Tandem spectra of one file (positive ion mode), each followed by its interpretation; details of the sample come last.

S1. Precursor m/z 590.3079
peak 105.0722 I=12
peak 109.1006 I=19 (C8H13+)
peak 133.1012 I=12 (C10H13+)
peak 140.0304 I=12
peak 141.0742 I=15
peak 142.0544 I=11
peak 156.1027 I=12 (C8H14NO2+)
peak 165.1260 I=12
peak 171.1151 I=11
peak 173.0245 I=44
peak 173.1368 I=12
peak 175.1454 I=23
peak 184.0468 I=10 (C4H10NO7+)
peak 184.0724 I=100 (C5H15NO4P+)
peak 185.0745 I=14
peak 185.1310 I=14
peak 189.1252 I=14
peak 207.1446 I=11
peak 209.0732 I=13
peak 247.0501 I=10 (C13H12O3P+)
peak 258.1115 I=10
peak 281.1747 I=11 (C16H25O4+)
peak 311.2318 I=14
peak 331.2599 I=18
peak 351.2748 I=11 (C18H39O6+)
peak 383.2085 I=11 (C20H31O7+)
peak 403.2858 I=16 (C25H39O4+ (loss of C3H10NO6P))
peak 405.4043 I=16
ID: C28H49NO10P+; most likely C28H48NO10P as [M+H]+. No structure assigned. This scan alone may not settle the call. Estimated probability 0.83. tR 327 s.
Possible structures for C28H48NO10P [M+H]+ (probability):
  CCCCCc1oc(C=CCCCCCCCCC(=O)OCC(O)COP(=O)(O)OCC(N)C(=O)O)c(C)c1C (in silico) 0.13
  something else 0.87

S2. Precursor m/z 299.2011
peak 95.0863 I=21 (C7H11+)
peak 105.0719 I=100
peak 115.0550 I=31 (C9H7+ (loss of C11H20O2))
peak 117.0696 I=73 (C9H9+ (loss of C11H18O2))
peak 118.0831 I=19
peak 128.0629 I=23
peak 129.0696 I=100 (C10H9+ (loss of C10H18O2))
peak 130.0806 I=24
peak 131.0854 I=52 (C10H11+ (loss of C10H16O2))
peak 133.1040 I=34
peak 141.0700 I=29 (C11H9+ (loss of C9H18O2))
peak 142.0783 I=35
peak 143.0864 I=84 (C11H11+ (loss of C9H16O2))
peak 144.0867 I=24
peak 157.1002 I=19 (C12H13+ (loss of C8H14O2))
peak 169.1062 I=24
peak 171.1173 I=62 (C13H15+ (loss of C7H12O2))
peak 172.1235 I=44
peak 183.1173 I=52 (C14H15+ (loss of C6H12O2))
peak 184.1246 I=27
peak 185.1303 I=19
peak 197.1363 I=26
peak 207.1154 I=24
peak 211.1442 I=24
peak 222.1369 I=21
peak 239.1916 I=28
peak 263.1816 I=27 (C20H23+ (loss of 2 H2O))
peak 280.2653 I=30
ID: Composition C20H27O2+; not identified further. Estimated probability 0.98. tR 329 s.

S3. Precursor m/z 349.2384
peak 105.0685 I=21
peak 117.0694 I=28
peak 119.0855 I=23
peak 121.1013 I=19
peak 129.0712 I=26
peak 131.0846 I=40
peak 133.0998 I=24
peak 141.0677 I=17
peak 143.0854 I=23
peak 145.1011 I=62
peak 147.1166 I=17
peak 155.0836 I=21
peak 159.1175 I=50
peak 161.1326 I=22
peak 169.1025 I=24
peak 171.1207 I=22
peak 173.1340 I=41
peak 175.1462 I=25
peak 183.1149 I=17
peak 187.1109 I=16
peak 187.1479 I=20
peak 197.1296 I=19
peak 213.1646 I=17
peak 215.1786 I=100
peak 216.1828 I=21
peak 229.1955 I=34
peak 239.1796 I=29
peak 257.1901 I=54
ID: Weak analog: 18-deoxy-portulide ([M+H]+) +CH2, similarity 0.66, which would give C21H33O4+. Ranked ion formulas (unconfirmed): C21H33O4+ (score 0.52, explains 75%). If right, neutral C21H32O4, [M+H]+. If C21H33O4+: fragment formulas: 257.1901 C18H25O+, 239.1796 C18H23+, 229.1955 C17H25+, 215.1786 C16H23+, 213.1646 C16H21+, 187.1479 C14H19+, 187.1109 C13H15O+, 173.1340 C13H17+, 169.1025 C13H13+, 161.1326 C12H17+, 159.1175 C12H15+, 147.1166 C11H15+, 145.1011 C11H13+, 143.0854 C11H11+, 131.0846 C10H11+, 129.0712 C10H9+, 121.1013 C9H13+, 119.0855 C9H11+, 117.0694 C9H9+. tR 332 s.

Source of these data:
Organism or sample type: Oculina patagonica
Acquired on: maXis
Run details: method: C18 reversed phase, ESI positive, maXis Q-TOF; treatment: coral with the two vibrios in the same membrane; setting: 20 °C; material: coral tissue
Study: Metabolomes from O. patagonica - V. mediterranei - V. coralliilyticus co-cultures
Keywords: Coral, vibrio, Coral bleaching
